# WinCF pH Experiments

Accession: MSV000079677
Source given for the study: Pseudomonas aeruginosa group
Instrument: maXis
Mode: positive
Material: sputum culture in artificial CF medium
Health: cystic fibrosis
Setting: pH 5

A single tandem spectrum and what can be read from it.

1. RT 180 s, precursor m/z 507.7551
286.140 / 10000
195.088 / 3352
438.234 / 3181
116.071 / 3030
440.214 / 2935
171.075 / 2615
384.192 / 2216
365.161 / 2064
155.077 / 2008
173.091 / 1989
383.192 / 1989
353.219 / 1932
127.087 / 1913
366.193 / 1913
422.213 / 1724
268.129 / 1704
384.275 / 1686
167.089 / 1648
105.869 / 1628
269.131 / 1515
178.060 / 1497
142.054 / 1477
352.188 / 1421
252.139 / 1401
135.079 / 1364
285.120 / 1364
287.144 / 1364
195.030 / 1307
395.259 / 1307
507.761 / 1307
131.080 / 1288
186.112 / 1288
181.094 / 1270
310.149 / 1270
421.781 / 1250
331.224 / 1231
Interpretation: Fragments with one fitting formula: 127.087 C6H11N2O+, 116.071 C5H10NO2+.
